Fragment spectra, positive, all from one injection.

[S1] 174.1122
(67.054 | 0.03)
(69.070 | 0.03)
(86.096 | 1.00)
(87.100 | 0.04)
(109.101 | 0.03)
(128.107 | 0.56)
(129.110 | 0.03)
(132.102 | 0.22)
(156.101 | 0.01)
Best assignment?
[M+H]+ of C8H15NO3; a weak lead is N-acetyl-l-leucine, CC(=O)NC(CC(C)C)C(=O)O or something close to it. Observed at 2.2 min.
Ranked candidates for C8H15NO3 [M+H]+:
- 64% N-acetyl-l-leucine, CC(=O)NC(CC(C)C)C(=O)O
- 6% N-Acetyl-allo-isoleucine, CCC(C)C(NC(C)=O)C(=O)O
- 6% N-acetyl-d-norleucine, CCCCC(NC(C)=O)C(=O)O
- 24% other
Assigned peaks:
- 132.102: C6H14NO2+ (C2H2O lost)
- 128.107: C7H14NO+ (CH2O2 lost)
- 86.096: C5H12N+ (C3H4O3 lost)

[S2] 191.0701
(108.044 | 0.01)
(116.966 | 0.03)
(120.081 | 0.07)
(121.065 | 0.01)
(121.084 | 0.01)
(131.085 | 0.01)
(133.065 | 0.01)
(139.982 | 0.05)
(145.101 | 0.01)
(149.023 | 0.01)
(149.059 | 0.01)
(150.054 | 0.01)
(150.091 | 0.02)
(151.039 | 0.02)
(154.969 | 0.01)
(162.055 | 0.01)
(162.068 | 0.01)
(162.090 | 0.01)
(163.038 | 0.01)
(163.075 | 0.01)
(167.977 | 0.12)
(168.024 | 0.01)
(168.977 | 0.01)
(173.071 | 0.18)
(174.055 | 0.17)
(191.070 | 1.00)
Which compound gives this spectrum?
Probably not a sample metabolite as such: calcium adduct ion, CaC5H15N2O3+. Observed at 2.3 min.

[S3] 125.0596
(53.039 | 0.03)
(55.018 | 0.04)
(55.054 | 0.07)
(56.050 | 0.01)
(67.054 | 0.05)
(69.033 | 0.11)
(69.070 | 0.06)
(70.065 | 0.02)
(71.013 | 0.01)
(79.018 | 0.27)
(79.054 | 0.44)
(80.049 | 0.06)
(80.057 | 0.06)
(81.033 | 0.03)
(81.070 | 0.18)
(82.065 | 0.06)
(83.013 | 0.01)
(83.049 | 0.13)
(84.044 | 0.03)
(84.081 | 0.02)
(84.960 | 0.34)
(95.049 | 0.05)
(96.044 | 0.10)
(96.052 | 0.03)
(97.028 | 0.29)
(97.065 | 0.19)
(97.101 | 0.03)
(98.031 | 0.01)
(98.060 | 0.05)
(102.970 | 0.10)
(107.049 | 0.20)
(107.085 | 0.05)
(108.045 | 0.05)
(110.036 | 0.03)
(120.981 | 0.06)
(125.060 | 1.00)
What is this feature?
C7H9O2+; most likely C7H8O2 as [M+H]+. No structure assigned. Observed at 2.3 min.
Ranked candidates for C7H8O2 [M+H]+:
- 6% Gastrodigenin, OCc1ccc(O)cc1
- 4% Methylhydroquinone, Cc1cc(O)ccc1O
- 4% 3-hydroxybenzyl alcohol, OCc1cccc(O)c1
- 86% other
Assigned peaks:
- 125.060: C7H9O2+ (precursor)
- 107.049: C7H7O+ (H2O lost)
- 97.065: C6H9O+ (CO lost)
- 97.028: C5H5O2+ (C2H4 lost)
- 95.049: C6H7O+ (CH2O lost)
- 83.049: C5H7O+ (C2H2O lost)
- 81.070: C6H9+ (CO2 lost)
- 81.033: C5H5O+ (C2H4O lost)
- 79.054: C6H7+ (CH2O2 lost)
- 79.018: C5H3O+ (C2H6O lost)
- 69.070: C5H9+ (C2O2 lost)
- 69.033: C4H5O+ (C3H4O lost)
- 67.054: C5H7+ (C2H2O2 lost)
- 55.054: C4H7+ (C3H2O2 lost)
- 55.018: C3H3O+ (C4H6O lost)
- 53.039: C4H5+ (C3H4O2 lost)

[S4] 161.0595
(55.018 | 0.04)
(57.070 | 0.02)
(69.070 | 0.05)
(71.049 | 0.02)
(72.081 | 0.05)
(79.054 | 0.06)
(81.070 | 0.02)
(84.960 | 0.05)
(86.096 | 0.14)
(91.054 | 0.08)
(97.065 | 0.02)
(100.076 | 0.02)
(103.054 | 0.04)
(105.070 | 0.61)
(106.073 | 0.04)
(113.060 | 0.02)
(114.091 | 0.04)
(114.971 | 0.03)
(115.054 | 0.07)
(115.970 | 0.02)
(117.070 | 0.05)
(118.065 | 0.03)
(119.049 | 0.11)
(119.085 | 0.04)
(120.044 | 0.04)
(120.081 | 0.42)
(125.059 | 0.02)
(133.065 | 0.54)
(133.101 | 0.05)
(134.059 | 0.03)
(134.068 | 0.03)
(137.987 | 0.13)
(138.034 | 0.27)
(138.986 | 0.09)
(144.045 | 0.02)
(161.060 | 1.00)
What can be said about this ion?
Losses from the precursor: CO to 133.065, C2H2O to 119.049, CH2O2 to 115.054. Small ions: 117.070 C9H9+, 115.054 C9H7+, 114.091 C6H12NO+, 105.070 C8H9+, 103.054 C8H7+, 91.054 C7H7+, 86.096 C5H12N+, 79.054 C6H7+, 72.081 C4H10N+, 55.018 C3H3O+. Often a marker: 86.096 (leucine or isoleucine immonium); isomers are possible. Formula: undetermined. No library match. Observed at 2.3 min.

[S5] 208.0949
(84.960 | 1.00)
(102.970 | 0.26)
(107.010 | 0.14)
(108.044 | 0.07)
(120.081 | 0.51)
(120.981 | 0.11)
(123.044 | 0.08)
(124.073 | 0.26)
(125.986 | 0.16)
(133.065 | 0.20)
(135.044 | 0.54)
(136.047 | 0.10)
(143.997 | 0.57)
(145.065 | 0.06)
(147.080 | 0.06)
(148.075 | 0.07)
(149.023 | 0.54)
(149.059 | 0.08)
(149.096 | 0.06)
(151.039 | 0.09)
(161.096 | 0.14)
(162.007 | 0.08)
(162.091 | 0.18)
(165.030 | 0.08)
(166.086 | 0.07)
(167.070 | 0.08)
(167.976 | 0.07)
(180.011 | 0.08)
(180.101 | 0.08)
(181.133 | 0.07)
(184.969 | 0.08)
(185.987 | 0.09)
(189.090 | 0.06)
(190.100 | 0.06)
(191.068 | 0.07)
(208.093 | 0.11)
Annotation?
Best ion formula, uncertain: C9H15NNaO3+. The call may need more than this one scan. Observed at 2.3 min.

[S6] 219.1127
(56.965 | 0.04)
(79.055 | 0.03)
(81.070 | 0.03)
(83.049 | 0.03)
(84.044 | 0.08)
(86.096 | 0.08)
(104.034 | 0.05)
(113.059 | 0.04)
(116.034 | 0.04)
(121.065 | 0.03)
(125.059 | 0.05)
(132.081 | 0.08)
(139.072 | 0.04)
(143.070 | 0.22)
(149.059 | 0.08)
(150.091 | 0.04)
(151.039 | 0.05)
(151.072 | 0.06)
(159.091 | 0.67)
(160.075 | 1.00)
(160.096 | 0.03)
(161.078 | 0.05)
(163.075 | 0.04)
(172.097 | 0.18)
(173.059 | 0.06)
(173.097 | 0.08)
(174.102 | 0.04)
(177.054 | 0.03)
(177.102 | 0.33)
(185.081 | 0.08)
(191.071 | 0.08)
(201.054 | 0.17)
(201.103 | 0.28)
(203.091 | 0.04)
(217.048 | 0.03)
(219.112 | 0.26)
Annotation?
C12H15N2O2+; most likely C12H14N2O2 as [M+H]+. No structure assigned. Observed at 2.3 min.
Assigned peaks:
- 219.112: C12H15N2O2+ (precursor)
- 201.103: C12H13N2O+ (H2O lost)
- 177.102: C10H13N2O+ (C2H2O lost)
- 173.059: C11H9O2+ (CH6N2 lost)
- 160.075: C10H10NO+ (C2H5NO lost)
- 159.091: C10H11N2+ (C2H4O2 lost)
- 149.059: C9H9O2+ (C3H6N2 lost)
- 132.081: C9H10N+ (C3H5NO2 lost)
- 125.059: C7H9O2+ (C5H6N2 lost)
- 113.059: C6H9O2+ (C6H6N2 lost)
- 84.044: C4H6NO+ (C8H9NO lost)

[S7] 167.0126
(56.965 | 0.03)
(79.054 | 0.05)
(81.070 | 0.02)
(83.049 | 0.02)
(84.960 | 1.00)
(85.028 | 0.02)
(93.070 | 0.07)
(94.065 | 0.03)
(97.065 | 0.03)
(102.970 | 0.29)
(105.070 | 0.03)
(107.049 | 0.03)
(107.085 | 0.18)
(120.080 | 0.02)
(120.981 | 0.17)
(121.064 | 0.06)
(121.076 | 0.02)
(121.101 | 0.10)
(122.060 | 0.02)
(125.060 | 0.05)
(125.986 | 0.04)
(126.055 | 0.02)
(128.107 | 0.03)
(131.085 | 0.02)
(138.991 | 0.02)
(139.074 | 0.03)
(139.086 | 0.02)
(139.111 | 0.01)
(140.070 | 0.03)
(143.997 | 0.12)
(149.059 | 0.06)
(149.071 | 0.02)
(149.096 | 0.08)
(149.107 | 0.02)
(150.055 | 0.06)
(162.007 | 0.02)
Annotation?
Reads as inorganic or metal-containing ion. Observed at 2.3 min.

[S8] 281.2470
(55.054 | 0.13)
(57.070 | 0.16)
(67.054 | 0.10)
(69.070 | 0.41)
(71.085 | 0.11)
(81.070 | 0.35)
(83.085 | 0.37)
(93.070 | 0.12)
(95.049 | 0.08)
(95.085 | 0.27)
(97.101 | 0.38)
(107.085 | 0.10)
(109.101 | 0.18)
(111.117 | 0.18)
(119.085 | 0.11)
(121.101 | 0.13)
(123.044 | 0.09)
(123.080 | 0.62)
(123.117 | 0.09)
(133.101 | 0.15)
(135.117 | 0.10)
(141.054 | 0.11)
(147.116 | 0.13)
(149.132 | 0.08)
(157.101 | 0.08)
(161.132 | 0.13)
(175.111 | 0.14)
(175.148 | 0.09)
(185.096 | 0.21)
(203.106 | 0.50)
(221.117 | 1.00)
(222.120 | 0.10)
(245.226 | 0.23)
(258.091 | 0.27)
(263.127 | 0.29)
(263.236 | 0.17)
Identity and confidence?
The ion is C18H33O2+. Observed at 2.3 min.
Assigned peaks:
- 263.236: C18H31O+ (H2O lost)
- 245.226: C18H29+ (2 H2O lost)
- 149.132: C11H17+ (C7H16O2 lost)
- 147.116: C11H15+ (C7H18O2 lost)
- 135.117: C10H15+ (C8H18O2 lost)
- 133.101: C10H13+ (C8H20O2 lost)
- 123.117: C9H15+ (C9H18O2 lost)
- 123.080: C8H11O+ (C10H22O lost)
- 119.085: C9H11+ (C9H22O2 lost)
- 111.117: C8H15+ (C10H18O2 lost)
- 109.101: C8H13+ (C10H20O2 lost)
- 107.085: C8H11+ (C10H22O2 lost)
- 97.101: C7H13+ (C11H20O2 lost)
- 95.085: C7H11+ (C11H22O2 lost)
- 95.049: C6H7O+ (C12H26O lost)
- 93.070: C7H9+ (C11H24O2 lost)
- 83.085: C6H11+ (C12H22O2 lost)
- 81.070: C6H9+
- 71.085: C5H11+
- 69.070: C5H9+
- 67.054: C5H7+
- 57.070: C4H9+
- 55.054: C4H7+

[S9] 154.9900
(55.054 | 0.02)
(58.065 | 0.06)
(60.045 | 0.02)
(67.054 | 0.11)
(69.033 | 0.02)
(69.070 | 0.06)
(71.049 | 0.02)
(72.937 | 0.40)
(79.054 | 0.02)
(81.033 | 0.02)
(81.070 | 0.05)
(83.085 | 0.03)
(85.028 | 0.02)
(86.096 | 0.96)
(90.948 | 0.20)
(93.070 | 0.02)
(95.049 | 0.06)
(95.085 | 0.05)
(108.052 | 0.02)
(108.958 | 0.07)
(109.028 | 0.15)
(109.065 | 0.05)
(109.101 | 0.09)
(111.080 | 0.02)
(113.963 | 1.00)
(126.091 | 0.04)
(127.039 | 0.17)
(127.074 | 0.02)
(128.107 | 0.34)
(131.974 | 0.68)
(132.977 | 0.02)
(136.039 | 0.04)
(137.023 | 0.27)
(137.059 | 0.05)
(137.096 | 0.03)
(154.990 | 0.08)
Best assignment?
Probably not a sample metabolite as such: iron adduct ion, FeC4H7N2O+. Observed at 2.3 min.

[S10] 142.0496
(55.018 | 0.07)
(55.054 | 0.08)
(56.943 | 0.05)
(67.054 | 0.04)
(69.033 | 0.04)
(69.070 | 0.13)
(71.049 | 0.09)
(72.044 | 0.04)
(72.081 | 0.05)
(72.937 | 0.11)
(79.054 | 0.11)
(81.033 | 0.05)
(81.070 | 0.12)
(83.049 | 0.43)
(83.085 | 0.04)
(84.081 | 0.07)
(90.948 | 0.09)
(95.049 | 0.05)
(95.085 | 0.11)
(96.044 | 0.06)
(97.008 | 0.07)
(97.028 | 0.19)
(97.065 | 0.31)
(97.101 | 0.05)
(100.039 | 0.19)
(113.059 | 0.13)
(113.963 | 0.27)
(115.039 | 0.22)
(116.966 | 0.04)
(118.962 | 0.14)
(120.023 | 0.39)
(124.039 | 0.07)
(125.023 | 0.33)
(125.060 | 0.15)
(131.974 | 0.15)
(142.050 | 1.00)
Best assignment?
The ion is C6H8NO3+. This scan alone may not settle the call. Observed at 2.4 min.

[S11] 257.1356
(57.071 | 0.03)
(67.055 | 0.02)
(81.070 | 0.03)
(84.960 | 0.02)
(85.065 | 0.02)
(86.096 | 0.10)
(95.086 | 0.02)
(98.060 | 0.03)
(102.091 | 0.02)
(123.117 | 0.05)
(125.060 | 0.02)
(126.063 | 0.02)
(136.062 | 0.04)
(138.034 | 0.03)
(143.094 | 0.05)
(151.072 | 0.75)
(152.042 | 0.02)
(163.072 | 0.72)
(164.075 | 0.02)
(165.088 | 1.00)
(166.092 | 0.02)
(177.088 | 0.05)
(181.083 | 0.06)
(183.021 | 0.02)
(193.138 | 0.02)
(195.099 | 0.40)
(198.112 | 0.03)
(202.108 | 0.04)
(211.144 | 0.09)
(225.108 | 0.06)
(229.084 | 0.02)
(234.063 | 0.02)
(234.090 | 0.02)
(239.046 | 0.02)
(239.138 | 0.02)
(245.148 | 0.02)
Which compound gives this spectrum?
Best ion formula, uncertain: C9H17N6O3+. Observed at 2.4 min.
Ranked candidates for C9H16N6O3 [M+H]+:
- 11% COCNc1nc(NCC=O)nc(NCOC)n1
- 5% N-[4,6-bis(methoxymethylamino)-1,3,5-triazin-2-yl]acetamide, COCNc1nc(NCOC)nc(NC(C)=O)n1
- 84% other
Assigned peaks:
- 225.108: C8H13N6O2+ (CH4O lost)
- 195.099: C7H11N6O+ (C2H6O2 lost)
- 181.083: C6H9N6O+ (C3H8O2 lost)
- 177.088: C7H9N6+ (C2H8O3 lost)
- 165.088: C6H9N6+ (C3H8O3 lost)
- 163.072: C6H7N6+ (C3H10O3 lost)
- 86.096: C5H12N+ (C4H5N5O3 lost)

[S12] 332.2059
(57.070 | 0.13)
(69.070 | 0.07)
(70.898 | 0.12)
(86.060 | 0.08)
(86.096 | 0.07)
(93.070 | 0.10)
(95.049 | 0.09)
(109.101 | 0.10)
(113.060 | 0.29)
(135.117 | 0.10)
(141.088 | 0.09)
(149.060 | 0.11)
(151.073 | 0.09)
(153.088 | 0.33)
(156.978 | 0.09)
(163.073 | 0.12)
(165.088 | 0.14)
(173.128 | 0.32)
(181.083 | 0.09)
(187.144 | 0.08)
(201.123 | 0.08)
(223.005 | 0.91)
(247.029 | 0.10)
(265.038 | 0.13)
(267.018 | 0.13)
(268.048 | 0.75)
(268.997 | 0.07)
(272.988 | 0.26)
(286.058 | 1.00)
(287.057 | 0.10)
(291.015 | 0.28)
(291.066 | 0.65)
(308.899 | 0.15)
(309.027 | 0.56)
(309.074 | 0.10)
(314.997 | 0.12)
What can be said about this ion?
Best ion formula, uncertain: C16H30NO6+. This scan alone may not settle the call. Much of the strong signal is not assigned to this ion. Observed at 2.4 min.

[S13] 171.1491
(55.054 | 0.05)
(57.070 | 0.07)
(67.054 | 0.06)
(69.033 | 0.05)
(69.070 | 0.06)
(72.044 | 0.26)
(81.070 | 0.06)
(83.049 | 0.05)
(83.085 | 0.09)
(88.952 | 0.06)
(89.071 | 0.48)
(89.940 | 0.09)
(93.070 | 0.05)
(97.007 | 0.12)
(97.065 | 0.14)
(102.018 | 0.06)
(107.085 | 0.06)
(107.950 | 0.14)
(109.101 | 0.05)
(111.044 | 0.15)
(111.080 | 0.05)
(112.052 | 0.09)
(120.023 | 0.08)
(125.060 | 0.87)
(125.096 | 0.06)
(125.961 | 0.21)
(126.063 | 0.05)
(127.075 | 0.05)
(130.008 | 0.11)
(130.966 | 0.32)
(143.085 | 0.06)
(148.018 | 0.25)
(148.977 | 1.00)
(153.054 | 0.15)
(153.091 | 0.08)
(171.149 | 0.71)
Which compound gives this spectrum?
The ion is C9H19N2O+. This scan alone may not settle the call. Much of the strong signal is not assigned to this ion. Observed at 2.4 min.

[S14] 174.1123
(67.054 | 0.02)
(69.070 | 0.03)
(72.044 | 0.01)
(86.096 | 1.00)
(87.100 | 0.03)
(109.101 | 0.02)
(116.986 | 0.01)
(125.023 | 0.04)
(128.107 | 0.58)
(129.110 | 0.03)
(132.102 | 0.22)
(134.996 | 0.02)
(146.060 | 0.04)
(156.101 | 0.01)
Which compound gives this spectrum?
[M+H]+ of C8H15NO3; a weak lead is N-acetyl-l-leucine, CC(=O)NC(CC(C)C)C(=O)O or something close to it. Class: Carboxylic acids and derivatives. Observed at 2.4 min.
Ranked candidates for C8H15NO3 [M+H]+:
- 64% N-acetyl-l-leucine, CC(=O)NC(CC(C)C)C(=O)O
- 6% N-Acetyl-allo-isoleucine, CCC(C)C(NC(C)=O)C(=O)O
- 6% N-acetyl-d-norleucine, CCCCC(NC(C)=O)C(=O)O
- 24% other
Assigned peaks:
- 132.102: C6H14NO2+ (C2H2O lost)
- 128.107: C7H14NO+ (CH2O2 lost)
- 86.096: C5H12N+ (C3H4O3 lost)

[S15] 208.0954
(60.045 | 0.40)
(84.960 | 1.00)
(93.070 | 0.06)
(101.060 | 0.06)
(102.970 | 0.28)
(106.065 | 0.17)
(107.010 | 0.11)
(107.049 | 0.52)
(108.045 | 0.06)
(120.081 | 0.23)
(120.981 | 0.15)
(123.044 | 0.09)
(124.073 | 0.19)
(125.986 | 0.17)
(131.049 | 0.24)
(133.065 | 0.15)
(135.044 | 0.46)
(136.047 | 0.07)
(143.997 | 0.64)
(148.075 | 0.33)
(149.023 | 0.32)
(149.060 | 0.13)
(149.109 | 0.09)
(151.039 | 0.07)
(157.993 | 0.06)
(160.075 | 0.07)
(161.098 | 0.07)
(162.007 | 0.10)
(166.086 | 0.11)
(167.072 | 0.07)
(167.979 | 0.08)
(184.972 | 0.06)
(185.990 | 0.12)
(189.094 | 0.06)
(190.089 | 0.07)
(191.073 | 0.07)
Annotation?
C11H14NO3+; most likely C11H13NO3 as [M+H]+. No structure assigned. This scan alone may not settle the call. Observed at 2.5 min.
Ranked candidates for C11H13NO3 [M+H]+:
- 49% 3-acetamido-3-phenylpropanoic acid, CC(=O)NC(CC(=O)O)c1ccccc1
- 51% other
Assigned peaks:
- 166.086: C9H12NO2+ (C2H2O lost)
- 160.075: C10H10NO+ (CH4O2 lost)
- 151.039: C8H7O3+ (C3H7N lost)
- 149.060: C9H9O2+ (C2H5NO lost)
- 149.023: C8H5O3+ (C3H9N lost)
- 148.075: C9H10NO+ (C2H4O2 lost)
- 135.044: C8H7O2+ (C3H7NO lost)
- 133.065: C9H9O+ (C2H5NO2 lost)
- 131.049: C9H7O+ (C2H7NO2 lost)
- 123.044: C7H7O2+ (C4H7NO lost)
- 120.081: C8H10N+ (C3H4O3 lost)
- 108.045: C6H6NO+ (C5H8O2 lost)
- 107.049: C7H7O+ (C4H7NO2 lost)
- 106.065: C7H8N+ (C4H6O3 lost)
- 101.060: C5H9O2+ (C6H5NO lost)
- 93.070: C7H9+ (C4H5NO3 lost)
- 60.045: C2H6NO+ (C9H8O2 lost)

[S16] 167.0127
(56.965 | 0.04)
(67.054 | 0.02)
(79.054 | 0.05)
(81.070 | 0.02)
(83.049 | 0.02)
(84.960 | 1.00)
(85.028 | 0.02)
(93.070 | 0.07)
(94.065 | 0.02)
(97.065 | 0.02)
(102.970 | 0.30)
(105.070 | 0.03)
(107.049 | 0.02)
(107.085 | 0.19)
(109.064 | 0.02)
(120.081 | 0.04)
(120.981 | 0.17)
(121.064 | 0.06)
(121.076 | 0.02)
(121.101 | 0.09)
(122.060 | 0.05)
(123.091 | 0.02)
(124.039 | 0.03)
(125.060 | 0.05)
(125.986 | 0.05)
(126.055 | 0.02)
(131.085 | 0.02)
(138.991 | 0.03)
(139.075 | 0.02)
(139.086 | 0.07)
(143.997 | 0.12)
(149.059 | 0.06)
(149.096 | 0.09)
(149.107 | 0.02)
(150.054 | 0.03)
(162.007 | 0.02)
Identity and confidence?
Reads as inorganic or metal-containing ion. This scan alone may not settle the call. Observed at 2.5 min.

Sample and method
Source: Alternaria
MS platform: Q Exactive
Extract: ethyl acetate
Method: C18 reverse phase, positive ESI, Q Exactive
Material: fungal culture extract
Time: 3 weeks
Dataset: Chemical and Genetic Fungal Diversity
